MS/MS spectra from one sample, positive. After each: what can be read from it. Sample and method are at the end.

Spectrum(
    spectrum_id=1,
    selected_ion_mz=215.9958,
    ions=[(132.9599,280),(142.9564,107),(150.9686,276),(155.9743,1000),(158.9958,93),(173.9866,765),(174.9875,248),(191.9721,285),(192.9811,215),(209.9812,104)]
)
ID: Likely inorganic or metal-containing ion. Observed at 2.5 min.

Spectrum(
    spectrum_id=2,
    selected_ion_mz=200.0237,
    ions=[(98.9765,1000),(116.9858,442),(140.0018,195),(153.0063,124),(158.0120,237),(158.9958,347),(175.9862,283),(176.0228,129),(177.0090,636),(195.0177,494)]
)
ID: Probably not a sample metabolite as such: calcium adduct ion, CaC6H10NO4+. Observed at 1.3 min.

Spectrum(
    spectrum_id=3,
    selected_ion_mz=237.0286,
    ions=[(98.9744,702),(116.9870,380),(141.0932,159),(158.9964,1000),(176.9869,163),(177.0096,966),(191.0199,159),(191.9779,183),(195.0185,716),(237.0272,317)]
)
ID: Likely metal adduct ion. A better scan would help confirm this. Observed at 1.0 min.

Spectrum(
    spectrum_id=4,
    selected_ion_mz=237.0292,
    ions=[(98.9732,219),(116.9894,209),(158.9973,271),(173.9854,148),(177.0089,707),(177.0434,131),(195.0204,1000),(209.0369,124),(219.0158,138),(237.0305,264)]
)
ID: Likely metal adduct ion. A better scan would help confirm this. Observed at 2.1 min.

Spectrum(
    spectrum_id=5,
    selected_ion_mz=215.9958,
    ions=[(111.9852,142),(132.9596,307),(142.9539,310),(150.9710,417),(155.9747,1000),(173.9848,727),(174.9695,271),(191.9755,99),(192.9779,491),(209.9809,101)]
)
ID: Likely inorganic or metal-containing ion. Observed at 2.2 min.

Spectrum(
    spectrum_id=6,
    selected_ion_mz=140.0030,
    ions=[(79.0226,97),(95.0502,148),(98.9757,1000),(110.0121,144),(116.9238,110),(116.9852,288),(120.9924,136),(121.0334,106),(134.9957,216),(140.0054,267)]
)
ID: Likely inorganic or metal-containing ion. Observed at 1.0 min.

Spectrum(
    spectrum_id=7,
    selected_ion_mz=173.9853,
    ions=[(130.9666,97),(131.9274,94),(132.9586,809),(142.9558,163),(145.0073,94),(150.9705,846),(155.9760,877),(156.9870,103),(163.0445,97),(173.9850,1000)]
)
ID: Likely inorganic or metal-containing ion. Observed at 1.2 min.

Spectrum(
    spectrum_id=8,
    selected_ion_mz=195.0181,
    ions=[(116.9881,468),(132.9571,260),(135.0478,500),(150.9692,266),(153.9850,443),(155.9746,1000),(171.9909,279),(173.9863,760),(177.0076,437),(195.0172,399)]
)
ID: Likely inorganic or metal-containing ion. A better scan would help confirm this. Observed at 2.5 min.

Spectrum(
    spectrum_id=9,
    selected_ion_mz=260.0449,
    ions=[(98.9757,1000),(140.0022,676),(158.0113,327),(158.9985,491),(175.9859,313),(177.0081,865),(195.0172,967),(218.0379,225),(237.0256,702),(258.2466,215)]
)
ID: Probably not a sample metabolite as such: calcium adduct ion, CaC8H14NO6+. Observed at 1.2 min.

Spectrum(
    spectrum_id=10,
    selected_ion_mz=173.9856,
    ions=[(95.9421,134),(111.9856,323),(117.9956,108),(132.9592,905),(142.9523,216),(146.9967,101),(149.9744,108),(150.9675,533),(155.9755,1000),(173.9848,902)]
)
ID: Likely inorganic or metal-containing ion. Observed at 2.0 min.

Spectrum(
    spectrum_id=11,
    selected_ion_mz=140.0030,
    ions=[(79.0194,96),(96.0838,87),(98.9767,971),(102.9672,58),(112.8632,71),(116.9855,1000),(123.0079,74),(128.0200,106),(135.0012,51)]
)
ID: Likely inorganic or metal-containing ion. Observed at 1.6 min.

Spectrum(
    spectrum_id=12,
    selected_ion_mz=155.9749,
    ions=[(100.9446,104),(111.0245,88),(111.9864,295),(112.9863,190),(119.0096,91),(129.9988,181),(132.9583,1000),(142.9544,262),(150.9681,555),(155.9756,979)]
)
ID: Likely inorganic or metal-containing ion. Observed at 2.0 min.

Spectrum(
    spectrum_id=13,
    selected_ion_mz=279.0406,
    ions=[(98.9775,376),(116.9869,208),(149.0191,262),(156.8695,158),(158.9982,1000,"C6H4N2NaS+ (C4H8O4 lost)"),(177.0076,604,"C6H6N2NaOS+ (C4H6O3 lost)"),(191.0410,183,"C7H8N2NaO3+ (C3H4OS lost)"),(195.0194,921,"C6H8N2NaO2S+ (C4H4O2 lost)"),(203.0716,213),(237.0280,456,"C8H10N2NaO3S+ (C2H2O lost)")]
)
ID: Best ion formula, uncertain: C10H12N2NaO4S+. Observed at 1.7 min.
Ranked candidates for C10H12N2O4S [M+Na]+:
  3-oxo-N-(4-sulfamoylphenyl)butanamide, CC(=O)CC(=O)Nc1ccc(S(N)(=O)=O)cc1 14%
  not listed 86%

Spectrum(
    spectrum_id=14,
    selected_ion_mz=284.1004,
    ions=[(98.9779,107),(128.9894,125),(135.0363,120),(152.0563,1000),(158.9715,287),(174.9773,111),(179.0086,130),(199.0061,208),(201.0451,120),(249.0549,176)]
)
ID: Ion formula C10H14N5O5+; adduct and structure open. A better scan would help confirm this. Much of the strong signal is not assigned to this ion. Observed at 1.0 min.

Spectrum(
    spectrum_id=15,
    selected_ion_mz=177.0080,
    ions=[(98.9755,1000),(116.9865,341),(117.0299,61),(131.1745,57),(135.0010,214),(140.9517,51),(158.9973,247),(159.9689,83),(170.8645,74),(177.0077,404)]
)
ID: Likely inorganic or metal-containing ion. Observed at 2.3 min.

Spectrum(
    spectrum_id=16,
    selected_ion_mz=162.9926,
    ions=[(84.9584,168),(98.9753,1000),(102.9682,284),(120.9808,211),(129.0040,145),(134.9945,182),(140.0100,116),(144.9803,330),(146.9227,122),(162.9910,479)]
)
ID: Likely inorganic or metal-containing ion. A better scan would help confirm this. Observed at 1.8 min.

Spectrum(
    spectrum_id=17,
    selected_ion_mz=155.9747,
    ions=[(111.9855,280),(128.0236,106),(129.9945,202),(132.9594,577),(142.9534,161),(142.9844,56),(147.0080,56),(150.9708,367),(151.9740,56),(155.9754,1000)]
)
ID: Likely inorganic or metal-containing ion. Observed at 0.9 min.

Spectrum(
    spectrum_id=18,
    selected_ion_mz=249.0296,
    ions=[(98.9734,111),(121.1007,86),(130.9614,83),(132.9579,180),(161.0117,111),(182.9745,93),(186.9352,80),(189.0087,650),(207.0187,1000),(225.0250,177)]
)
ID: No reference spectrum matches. No formula scored well. Mass differences fit C2H2O to 207.0187, C2H4O2 to 189.0087. Observed at 1.1 min.

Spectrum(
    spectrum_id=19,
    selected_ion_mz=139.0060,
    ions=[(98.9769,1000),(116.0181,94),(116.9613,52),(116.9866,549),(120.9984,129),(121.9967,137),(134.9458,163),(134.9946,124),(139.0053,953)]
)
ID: Likely inorganic or metal-containing ion. Observed at 1.2 min.

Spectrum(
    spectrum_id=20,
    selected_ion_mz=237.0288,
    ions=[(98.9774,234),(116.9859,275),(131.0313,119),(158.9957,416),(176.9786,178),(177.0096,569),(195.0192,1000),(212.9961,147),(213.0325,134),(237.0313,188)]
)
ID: Likely metal adduct ion. A better scan would help confirm this. Observed at 1.6 min.

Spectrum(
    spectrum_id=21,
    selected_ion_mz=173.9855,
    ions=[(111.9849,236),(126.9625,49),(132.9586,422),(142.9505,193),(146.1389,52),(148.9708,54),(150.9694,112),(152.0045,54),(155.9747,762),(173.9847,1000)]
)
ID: Likely inorganic or metal-containing ion. Observed at 2.5 min.

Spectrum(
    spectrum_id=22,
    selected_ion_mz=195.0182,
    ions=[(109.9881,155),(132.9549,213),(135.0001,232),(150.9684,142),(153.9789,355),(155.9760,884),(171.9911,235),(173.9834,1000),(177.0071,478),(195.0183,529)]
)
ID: Likely inorganic or metal-containing ion. Observed at 1.9 min.

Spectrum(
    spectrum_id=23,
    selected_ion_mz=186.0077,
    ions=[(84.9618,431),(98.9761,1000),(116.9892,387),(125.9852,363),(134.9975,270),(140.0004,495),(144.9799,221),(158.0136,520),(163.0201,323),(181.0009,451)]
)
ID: Probably not a sample metabolite as such: calcium adduct ion, CaC6H7N2ONa+. Observed at 2.4 min.

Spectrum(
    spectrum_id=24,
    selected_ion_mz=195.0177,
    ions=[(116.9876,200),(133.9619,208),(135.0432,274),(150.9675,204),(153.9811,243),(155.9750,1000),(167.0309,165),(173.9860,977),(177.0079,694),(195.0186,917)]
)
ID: Likely inorganic or metal-containing ion. A better scan would help confirm this. Observed at 1.3 min.

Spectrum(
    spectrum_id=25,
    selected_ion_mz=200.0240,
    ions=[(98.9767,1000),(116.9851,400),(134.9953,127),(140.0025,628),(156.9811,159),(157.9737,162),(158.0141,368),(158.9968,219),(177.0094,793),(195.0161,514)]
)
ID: Probably not a sample metabolite as such: calcium adduct ion, CaC6H10NO4+. Observed at 2.5 min.

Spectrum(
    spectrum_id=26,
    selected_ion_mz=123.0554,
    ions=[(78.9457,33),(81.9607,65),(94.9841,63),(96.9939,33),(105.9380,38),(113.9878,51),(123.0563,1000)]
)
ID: Best ion formula, uncertain: C6H7N2O+. Observed at 1.5 min.

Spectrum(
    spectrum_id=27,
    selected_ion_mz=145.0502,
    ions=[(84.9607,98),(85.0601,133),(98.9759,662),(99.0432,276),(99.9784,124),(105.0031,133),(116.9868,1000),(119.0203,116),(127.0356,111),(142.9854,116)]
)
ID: Likely inorganic or metal-containing ion. A better scan would help confirm this. Observed at 2.5 min.

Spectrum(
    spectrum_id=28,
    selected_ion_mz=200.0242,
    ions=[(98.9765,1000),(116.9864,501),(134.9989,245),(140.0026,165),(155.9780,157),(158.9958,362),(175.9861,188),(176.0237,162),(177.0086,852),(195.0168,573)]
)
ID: Probably not a sample metabolite as such: calcium adduct ion, CaC6H10NO4+. Observed at 1.9 min.

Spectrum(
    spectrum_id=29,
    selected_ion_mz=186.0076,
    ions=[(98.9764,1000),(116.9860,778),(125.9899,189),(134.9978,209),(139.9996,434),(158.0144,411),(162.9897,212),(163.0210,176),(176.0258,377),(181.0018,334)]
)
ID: Probably not a sample metabolite as such: calcium adduct ion, CaC6H7N2ONa+. Observed at 1.3 min.

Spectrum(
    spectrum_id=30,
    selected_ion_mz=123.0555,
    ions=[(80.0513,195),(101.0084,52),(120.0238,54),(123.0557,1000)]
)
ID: Best ion formula, uncertain: C6H7N2O+. Observed at 2.0 min.

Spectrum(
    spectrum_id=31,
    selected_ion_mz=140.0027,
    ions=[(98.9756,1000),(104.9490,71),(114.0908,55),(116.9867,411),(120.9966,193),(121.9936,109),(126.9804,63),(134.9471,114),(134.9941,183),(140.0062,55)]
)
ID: Likely inorganic or metal-containing ion. Observed at 2.1 min.

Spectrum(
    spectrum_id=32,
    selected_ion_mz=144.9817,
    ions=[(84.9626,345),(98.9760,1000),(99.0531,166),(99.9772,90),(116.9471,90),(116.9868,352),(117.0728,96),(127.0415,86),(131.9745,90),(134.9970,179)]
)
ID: Likely inorganic or metal-containing ion. Observed at 1.9 min.

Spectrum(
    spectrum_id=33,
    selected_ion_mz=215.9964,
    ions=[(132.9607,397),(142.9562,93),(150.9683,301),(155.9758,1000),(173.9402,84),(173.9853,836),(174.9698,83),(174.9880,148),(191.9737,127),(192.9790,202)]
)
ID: Likely inorganic or metal-containing ion. Observed at 0.9 min.

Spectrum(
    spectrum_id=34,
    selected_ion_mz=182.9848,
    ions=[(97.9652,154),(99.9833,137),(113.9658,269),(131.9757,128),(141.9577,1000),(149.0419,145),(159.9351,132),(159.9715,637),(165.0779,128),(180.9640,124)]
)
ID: Likely inorganic or metal-containing ion. Observed at 1.1 min.

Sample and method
Acquired on: maXis
Run type: pooled QC
Title: CalTech murine model autism study
Keywords: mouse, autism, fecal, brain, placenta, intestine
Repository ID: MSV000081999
